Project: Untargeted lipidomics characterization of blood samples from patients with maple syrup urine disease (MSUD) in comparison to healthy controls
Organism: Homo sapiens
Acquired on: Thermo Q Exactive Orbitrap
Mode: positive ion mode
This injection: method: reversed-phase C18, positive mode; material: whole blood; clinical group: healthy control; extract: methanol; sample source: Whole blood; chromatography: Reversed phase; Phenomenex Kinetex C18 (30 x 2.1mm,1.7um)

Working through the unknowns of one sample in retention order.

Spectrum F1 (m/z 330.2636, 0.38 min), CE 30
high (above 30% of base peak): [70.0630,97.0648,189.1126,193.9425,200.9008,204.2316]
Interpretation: Tentative composition C18H36NO4+.

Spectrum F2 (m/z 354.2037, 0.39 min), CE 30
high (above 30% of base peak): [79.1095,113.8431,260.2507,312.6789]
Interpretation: Tentative composition C17H33KNO4+. Another ion of the same compound would help confirm this. Some main peaks are unassigned, so the spectrum may be mixed.

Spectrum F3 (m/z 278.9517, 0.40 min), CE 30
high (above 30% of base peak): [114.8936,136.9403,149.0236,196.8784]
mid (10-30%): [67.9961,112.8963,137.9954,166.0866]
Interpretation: Likely inorganic or metal-containing ion. Confidence 0.80. The spectrum may be mixed.

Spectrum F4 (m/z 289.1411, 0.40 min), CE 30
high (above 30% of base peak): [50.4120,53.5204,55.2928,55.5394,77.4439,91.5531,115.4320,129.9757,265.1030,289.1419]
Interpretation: Tentative composition C12H26KO5+. Another ion of the same compound would help confirm this. Some main peaks are unassigned, so the spectrum may be mixed.

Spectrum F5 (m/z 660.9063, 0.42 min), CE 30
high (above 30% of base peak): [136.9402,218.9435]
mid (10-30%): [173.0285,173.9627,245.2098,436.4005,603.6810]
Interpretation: Likely inorganic or metal-containing ion. Confidence 0.65.

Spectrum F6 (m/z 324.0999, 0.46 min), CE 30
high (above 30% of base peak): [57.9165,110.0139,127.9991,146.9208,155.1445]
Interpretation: Tentative composition C17H19KNO3+. Another ion of the same compound would help confirm this. Some main peaks are unassigned, so the spectrum may be mixed.

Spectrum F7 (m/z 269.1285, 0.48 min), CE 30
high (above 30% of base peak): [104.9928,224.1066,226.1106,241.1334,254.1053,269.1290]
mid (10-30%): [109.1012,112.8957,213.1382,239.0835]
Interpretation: Tentative composition C16H17N2O2+.

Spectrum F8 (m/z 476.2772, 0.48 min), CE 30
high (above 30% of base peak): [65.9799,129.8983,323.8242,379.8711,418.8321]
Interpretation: Tentative composition C23H43NO7P+. This scan alone may not settle the call. Some main peaks are unassigned, so the spectrum may be mixed.

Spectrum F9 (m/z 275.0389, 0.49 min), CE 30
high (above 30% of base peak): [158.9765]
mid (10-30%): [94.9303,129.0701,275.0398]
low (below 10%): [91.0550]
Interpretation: Tentative composition C16H13Cl2+. Confidence 0.80.
Fragment ions: 91.0550 C7H7+ | 129.0701 C10H9+ | 158.9765 C7H5Cl2+ | 275.0398 C16H13Cl2+ (precursor)

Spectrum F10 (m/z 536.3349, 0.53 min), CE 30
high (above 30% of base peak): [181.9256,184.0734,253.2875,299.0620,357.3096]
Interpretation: Tentative composition C26H51NO8P+.

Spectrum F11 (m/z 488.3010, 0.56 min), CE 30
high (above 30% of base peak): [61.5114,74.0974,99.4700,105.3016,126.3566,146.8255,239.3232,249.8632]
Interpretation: Tentative composition C28H42NO6+. Some main peaks are unassigned, so the spectrum may be mixed.

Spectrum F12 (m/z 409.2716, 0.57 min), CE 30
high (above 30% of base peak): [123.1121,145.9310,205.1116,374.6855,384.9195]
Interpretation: Ion formula C22H42KO4+; adduct and structure open. Another ion of the same compound would help confirm this. Some main peaks are unassigned, so the spectrum may be mixed.

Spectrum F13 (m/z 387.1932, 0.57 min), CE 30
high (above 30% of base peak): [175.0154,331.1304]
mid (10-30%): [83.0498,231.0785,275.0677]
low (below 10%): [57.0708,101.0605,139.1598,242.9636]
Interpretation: Tentative composition C21H27N2O5+. Confidence 0.75.
Fragment ions: 57.0708 C4H9+ | 83.0498 C5H7O+ | 101.0605 C5H9O2+ | 231.0785 C12H11N2O3+ | 275.0677 C13H11N2O5+ | 331.1304 C17H19N2O5+ loss of C4H8

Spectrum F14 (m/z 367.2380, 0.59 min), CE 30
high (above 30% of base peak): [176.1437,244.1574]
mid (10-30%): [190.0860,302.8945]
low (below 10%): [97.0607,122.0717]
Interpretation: Tentative composition C23H31N2O2+. This scan alone may not settle the call.

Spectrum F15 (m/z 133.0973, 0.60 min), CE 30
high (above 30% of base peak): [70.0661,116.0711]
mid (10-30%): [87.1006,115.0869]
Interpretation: Likely Ornithine, NCCCC(N)C(=O)O (C5H12N2O2, [M+H]+). Class: Carboxylic acids and derivatives. Confidence 0.82.
Fragment ions: 70.0661 C4H8N+ loss of CH5NO2 | 115.0869 C5H11N2O+ loss of H2O | 116.0711 C5H10NO2+ loss of NH3
Structure candidates for C5H12N2O2 [M+H]+, most likely first: Ornithine, NCCCC(N)C(=O)O, p=0.82 | other, p=0.18
